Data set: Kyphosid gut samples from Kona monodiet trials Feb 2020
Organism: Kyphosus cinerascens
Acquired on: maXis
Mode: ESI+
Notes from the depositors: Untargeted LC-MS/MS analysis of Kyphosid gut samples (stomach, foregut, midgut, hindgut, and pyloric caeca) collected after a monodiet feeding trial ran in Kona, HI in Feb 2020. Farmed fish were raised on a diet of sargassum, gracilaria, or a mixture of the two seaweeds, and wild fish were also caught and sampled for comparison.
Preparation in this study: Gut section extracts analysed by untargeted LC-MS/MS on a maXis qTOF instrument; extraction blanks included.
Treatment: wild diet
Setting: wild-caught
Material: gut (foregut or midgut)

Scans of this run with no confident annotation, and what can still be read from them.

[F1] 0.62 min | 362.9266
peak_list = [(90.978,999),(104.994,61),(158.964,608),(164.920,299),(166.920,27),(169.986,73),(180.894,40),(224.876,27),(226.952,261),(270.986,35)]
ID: Reads as salt cluster ion (C5H5O10Na6+). Confidence 0.94.

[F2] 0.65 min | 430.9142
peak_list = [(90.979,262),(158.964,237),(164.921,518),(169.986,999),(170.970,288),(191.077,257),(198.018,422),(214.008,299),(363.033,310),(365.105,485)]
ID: Reads as salt cluster ion (C6H6O12Na7+). A better scan would help confirm this. Confidence 0.83.

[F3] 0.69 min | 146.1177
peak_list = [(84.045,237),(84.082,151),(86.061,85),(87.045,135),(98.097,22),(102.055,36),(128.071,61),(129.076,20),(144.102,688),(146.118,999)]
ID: Ion formula C7H16NO2+; adduct and structure open. A better scan would help confirm this.

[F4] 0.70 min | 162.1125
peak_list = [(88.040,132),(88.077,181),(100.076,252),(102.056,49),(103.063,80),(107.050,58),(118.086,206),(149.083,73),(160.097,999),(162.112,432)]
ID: Ion formula C7H16NO3+; adduct and structure open.

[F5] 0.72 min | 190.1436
peak_list = [(81.035,198),(85.066,999,"C5H9O+"),(99.045,580,"C5H7O2+ (C4H13NO lost)"),(111.045,301),(126.031,233),(128.107,697,"C7H14NO+ (C2H6O2 lost)"),(138.031,215),(153.054,578),(188.127,190),(190.144,215,"C9H20NO3+ (precursor)")]
ID: Ion formula probably C9H20NO3+. Confidence 0.54.

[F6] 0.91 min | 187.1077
peak_list = [(81.035,211),(84.082,505),(96.021,332,"C5H4O2+•"),(109.030,218),(110.037,475,"C6H6O2+•"),(111.044,871,"C6H7O2+ (C2H8N2O lost)"),(116.071,999,"C5H10NO2+ (C3H5NO lost)"),(126.031,908,"C6H6O3+•"),(138.031,423),(153.055,938)]
ID: Ion formula probably C8H15N2O3+. Confidence 0.73.
Ranked candidates for C8H14N2O3 [M+H]+: Alanyl-proline, CC(N)C(=O)N1CCCC1C(=O)O, p=11% | 1-(3-aminopropanoyl)pyrrolidine-2-carboxylic acid, NCCC(=O)N1CCCC1C(=O)O, p=4% | none of these, p=85%

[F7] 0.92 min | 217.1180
peak_list = [(84.046,47),(84.082,132),(86.097,54,"C5H12N+"),(98.097,71,"C6H12N+"),(100.991,51),(114.056,39),(116.071,999,"C5H10NO2+"),(127.039,456,"C6H7O3+ (C3H10N2O lost)"),(128.987,50),(130.086,53,"C6H12NO2+ (C3H5NO2 lost)")]
ID: C9H17N2O4+; most likely C9H16N2O4 as [M+H]+. No structure assigned. Class: Carboxylic acids and derivatives. Confidence 0.74.

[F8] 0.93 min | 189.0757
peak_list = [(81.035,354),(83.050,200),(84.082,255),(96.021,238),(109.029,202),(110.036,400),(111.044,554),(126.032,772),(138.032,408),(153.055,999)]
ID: Losses from the precursor: 2 H2O to 153.055. Small ions: 111.044 C6H7O2+. No confident formula. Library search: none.
